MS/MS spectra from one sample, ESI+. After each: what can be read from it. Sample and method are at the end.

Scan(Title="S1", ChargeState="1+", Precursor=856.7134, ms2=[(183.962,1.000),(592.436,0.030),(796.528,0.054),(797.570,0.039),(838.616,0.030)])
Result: Tentative composition C50H99NO7P+. This scan alone may not settle the call. Retention 24.9 min.

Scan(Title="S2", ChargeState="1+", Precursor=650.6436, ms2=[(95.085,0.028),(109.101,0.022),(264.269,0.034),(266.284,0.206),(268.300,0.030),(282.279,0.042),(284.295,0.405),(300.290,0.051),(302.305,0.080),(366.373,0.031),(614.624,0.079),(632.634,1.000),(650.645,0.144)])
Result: A weak lead: Cer 42:1;O2, C42H83NO3, [M+H]+. Confidence 0.67. Retention 24.8 min.
Peak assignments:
266.284: C18H36N+
282.279: C18H36NO+
284.295: C18H38NO+
300.290: C18H38NO2+
302.305: C18H40NO2+
614.624: C42H80NO+ loss of 2 H2O
632.634: C42H82NO2+ loss of H2O
650.645: C42H84NO3+ (precursor)

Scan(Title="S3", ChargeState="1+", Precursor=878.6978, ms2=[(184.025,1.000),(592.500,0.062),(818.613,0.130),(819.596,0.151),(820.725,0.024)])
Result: Tentative composition C52H97NO7P+. This scan alone may not settle the call. Retention 24.1 min.

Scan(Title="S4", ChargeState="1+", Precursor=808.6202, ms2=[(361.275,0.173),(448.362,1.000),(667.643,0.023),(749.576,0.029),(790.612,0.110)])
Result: Ion formula C47H87NO7P+; adduct and structure open. This scan alone may not settle the call. Retention 24.1 min.

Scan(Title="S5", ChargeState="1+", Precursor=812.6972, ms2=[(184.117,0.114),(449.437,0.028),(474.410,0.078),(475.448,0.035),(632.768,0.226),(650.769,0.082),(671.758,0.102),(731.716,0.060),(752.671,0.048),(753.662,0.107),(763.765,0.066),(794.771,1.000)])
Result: Tentative composition C48H94NO8+. This scan alone may not settle the call. Much of the strong signal is not assigned to this ion. Retention 24.6 min.

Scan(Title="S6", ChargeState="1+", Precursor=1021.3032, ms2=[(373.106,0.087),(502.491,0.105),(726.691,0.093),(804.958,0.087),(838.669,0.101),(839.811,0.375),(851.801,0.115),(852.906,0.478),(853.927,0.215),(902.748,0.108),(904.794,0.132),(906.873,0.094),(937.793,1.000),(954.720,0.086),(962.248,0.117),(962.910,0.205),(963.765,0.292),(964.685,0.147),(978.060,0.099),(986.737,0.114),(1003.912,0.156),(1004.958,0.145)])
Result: Tentative composition C47H54N2NaO22+. This ion alone may not settle the call. Much of the strong signal is not assigned to this ion. Retention 24.7 min.

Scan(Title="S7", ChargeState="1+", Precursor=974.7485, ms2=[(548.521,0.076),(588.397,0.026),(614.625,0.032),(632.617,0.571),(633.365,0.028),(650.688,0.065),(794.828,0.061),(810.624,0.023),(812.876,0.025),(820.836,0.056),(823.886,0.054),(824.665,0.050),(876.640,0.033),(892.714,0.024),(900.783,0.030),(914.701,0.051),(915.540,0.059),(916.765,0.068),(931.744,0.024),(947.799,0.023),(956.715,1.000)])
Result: Tentative composition C54H104NO13+. Confidence 0.59. Retention 24.1 min.
Peak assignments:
956.715: C54H100O13+•

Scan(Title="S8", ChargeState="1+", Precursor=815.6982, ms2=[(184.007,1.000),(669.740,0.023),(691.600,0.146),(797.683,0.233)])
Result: Tentative composition C47H96N2O6P+. Retention 24.1 min.

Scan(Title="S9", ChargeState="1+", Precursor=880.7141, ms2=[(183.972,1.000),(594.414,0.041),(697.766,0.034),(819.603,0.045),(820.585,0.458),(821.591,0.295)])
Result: Tentative composition C52H99NO7P+. This scan alone may not settle the call. Much of the strong signal is not assigned to this ion. Retention 24.9 min.

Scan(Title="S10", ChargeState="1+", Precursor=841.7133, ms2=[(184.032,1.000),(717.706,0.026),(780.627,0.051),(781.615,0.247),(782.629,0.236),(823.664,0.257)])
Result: Tentative composition C49H98N2O6P+. This scan alone may not settle the call. Retention 24.4 min.

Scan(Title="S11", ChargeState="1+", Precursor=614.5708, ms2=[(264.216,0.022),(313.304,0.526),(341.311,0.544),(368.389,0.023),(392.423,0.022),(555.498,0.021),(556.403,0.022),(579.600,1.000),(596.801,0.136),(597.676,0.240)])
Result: Tentative composition C37H76NO5+. Much of the strong signal is not assigned to this ion. Retention 24.2 min.

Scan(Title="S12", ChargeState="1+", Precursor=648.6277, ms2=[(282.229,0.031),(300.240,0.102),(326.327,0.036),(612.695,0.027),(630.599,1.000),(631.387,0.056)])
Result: Tentative composition C42H82NO3+. This scan alone may not settle the call. Retention 24.6 min.

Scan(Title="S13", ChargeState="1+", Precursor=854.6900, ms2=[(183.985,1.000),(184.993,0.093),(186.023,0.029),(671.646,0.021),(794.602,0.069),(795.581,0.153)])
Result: Tentative composition C50H95NO7P+. The selected precursor is its M+2 isotope peak. Retention 24.1 min.

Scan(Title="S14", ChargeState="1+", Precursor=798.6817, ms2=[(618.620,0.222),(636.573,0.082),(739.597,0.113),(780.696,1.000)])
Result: Tentative composition C47H92NO8+. This scan alone may not settle the call. Much of the strong signal is not assigned to this ion. Retention 24.0 min.

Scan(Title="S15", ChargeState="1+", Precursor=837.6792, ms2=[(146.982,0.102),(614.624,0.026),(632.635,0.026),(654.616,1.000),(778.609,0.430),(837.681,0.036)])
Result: Probably SM 42:1;O2, C47H95N2O6P, as [M+Na]+. Confidence 0.83. Retention 24.3 min.
Peak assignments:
146.982: C2H5NaO4P+
778.609: C44H86NNaO6P+ loss of C3H9N
837.681: C47H95N2NaO6P+ (precursor)

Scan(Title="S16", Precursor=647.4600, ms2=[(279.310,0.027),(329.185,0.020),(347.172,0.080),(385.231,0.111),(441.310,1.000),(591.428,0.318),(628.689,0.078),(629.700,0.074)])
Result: Tentative composition C42H64O3P+. This scan alone may not settle the call. Retention 24.7 min.

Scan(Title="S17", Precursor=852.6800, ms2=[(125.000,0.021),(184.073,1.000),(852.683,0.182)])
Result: C50H95NO7P+; most likely C50H94NO7P as [M+H]+. No structure assigned. Class: Glycerophospholipids. This scan alone may not settle the call. Confidence 0.91. Retention 24.2 min.
Peak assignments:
184.073: C5H15NO4P+
852.683: C50H95NO7P+ (precursor)

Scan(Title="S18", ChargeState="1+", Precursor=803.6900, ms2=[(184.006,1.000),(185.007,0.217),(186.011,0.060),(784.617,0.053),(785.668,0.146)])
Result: Tentative composition C46H94N2O6P+. The selected precursor is its M+2 isotope peak. Retention 24.0 min.

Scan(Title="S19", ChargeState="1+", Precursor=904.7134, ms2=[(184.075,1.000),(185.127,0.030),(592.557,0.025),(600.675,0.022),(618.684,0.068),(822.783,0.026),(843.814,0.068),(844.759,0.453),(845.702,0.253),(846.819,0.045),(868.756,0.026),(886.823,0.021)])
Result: Probably PC O-46:6, C54H98NO7P, as [M+H]+. Confidence 0.77. Retention 24.1 min.
Peak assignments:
184.075: C12H10NO+
845.702: C52H96NO5P+•

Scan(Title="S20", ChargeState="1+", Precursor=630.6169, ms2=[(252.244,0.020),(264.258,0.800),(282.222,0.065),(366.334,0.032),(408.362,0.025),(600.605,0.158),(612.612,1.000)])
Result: Tentative composition C42H80NO2+. This scan alone may not settle the call. Retention 24.4 min.

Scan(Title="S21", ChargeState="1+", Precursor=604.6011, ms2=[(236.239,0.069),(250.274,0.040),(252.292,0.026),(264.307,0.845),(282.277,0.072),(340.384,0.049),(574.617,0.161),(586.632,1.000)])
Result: Tentative composition C40H78NO2+. This scan alone may not settle the call. Much of the strong signal is not assigned to this ion. Retention 24.5 min.

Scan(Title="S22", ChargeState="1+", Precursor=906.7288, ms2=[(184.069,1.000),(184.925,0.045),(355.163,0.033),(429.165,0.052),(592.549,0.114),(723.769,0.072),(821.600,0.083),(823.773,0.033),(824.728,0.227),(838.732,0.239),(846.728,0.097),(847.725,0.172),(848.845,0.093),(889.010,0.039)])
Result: Tentative composition C54H101NO7P+. Retention 24.6 min.

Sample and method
Species: Homo sapiens
Mass spectrometer: LTQ Velos ETD
Sample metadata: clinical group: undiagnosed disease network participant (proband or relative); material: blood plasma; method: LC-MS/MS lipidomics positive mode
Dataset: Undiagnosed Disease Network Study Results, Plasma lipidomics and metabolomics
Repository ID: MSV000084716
